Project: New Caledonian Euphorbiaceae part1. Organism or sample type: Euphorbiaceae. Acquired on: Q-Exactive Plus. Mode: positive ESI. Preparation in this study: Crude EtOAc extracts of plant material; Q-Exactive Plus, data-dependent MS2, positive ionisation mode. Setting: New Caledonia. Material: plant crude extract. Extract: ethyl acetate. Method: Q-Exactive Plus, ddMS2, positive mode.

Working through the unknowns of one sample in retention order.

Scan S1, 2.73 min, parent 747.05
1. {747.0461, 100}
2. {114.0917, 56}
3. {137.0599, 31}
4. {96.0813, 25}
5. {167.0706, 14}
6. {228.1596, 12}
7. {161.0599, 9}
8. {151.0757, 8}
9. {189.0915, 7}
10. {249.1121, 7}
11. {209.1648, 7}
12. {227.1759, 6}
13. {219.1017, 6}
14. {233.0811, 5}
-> Fragments with one fitting formula: 96.0813 C6H10N+.

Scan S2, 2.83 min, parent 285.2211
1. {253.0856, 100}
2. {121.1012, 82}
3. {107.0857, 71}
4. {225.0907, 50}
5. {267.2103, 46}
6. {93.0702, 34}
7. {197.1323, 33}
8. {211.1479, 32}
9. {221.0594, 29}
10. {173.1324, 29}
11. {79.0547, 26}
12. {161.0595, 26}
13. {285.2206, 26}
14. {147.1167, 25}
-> Fragments with one fitting formula: 107.0857 C8H11+, 93.0702 C7H9+, 79.0547 C6H7+.

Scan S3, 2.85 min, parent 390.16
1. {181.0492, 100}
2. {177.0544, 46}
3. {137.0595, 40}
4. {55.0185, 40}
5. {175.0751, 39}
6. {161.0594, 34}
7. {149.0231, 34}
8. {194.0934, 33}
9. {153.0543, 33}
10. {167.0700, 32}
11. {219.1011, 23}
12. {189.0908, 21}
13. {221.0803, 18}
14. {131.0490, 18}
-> Fragments with one fitting formula: 55.0185 C3H3O+.

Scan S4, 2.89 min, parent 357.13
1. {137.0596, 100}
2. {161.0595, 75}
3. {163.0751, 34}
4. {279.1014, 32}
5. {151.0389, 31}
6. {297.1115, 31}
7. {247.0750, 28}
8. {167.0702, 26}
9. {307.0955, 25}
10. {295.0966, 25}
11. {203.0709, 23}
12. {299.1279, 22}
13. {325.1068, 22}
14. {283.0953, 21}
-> Not annotated.

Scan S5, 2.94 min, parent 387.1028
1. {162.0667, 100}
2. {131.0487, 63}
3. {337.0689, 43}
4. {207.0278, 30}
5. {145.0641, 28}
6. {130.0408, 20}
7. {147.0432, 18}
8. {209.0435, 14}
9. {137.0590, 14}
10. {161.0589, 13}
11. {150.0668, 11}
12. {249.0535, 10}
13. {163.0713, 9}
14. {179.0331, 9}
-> Not annotated.

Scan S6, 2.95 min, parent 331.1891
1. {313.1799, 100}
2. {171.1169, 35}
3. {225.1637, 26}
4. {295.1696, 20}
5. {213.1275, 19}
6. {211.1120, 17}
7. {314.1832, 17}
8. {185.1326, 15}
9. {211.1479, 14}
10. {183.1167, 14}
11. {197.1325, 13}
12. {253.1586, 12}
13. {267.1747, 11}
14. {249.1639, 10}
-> Not annotated.

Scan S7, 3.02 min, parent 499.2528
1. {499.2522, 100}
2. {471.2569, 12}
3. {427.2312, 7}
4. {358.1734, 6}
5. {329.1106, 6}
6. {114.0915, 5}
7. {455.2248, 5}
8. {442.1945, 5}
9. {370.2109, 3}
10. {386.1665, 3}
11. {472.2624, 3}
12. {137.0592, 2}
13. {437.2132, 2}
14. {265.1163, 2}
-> No confident match or formula.

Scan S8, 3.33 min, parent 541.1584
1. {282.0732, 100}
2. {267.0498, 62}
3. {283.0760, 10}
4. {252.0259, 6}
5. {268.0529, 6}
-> Not annotated.

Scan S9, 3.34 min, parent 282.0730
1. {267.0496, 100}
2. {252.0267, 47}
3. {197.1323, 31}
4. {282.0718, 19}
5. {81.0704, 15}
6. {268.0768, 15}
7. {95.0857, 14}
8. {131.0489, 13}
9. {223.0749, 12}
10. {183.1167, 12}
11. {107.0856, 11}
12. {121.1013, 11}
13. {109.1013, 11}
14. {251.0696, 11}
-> Fragments with one fitting formula: 107.0856 C8H11+, 95.0857 C7H11+, 81.0704 C6H9+.

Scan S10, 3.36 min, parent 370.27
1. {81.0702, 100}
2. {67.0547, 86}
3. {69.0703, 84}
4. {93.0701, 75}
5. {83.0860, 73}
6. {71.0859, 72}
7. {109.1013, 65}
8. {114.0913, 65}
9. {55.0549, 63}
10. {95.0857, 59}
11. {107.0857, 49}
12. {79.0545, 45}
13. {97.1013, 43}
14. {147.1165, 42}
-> Fragments with one fitting formula: 109.1013 C8H13+, 107.0857 C8H11+, 97.1013 C7H13+, 95.0857 C7H11+, 93.0701 C7H9+, 83.0860 C6H11+, 81.0702 C6H9+, 79.0545 C6H7+, 71.0859 C5H11+, 69.0703 C5H9+, 67.0547 C5H7+, 55.0549 C4H7+.

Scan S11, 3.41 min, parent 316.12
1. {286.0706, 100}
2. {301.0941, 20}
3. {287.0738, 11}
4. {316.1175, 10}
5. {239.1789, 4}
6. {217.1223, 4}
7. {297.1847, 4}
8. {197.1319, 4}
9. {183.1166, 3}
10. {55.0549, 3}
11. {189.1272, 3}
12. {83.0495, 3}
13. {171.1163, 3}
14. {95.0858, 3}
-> Unknown.

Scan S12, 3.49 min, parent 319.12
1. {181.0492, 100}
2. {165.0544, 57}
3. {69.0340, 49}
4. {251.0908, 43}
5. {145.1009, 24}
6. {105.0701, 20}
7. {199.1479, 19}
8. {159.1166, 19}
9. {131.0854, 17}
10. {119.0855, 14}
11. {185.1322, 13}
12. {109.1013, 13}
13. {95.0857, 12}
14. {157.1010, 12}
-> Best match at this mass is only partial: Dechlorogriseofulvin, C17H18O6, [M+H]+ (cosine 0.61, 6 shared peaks). Fragments with one fitting formula: 119.0855 C9H11+, 109.1013 C8H13+, 105.0701 C8H9+, 95.0857 C7H11+.

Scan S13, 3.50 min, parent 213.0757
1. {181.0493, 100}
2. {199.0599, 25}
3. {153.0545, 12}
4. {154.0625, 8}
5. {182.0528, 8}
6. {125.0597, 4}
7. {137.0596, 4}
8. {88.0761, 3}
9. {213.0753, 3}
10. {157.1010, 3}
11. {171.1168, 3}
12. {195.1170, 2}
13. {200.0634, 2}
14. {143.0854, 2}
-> No annotation.

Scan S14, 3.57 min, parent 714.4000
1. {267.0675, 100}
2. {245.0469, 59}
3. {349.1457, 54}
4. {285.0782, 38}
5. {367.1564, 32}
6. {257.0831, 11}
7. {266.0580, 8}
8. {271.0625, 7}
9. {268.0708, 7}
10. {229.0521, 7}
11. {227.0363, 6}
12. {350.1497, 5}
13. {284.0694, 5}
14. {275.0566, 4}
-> Not annotated.

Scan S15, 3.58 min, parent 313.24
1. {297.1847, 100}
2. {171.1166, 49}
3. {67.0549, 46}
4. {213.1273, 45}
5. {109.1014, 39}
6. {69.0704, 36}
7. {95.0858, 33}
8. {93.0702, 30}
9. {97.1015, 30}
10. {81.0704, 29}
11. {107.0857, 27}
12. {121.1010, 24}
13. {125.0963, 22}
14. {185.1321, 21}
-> Fragments with one fitting formula: 109.1014 C8H13+, 107.0857 C8H11+, 97.1015 C7H13+, 95.0858 C7H11+, 93.0702 C7H9+, 81.0704 C6H9+, 69.0704 C5H9+, 67.0549 C5H7+.
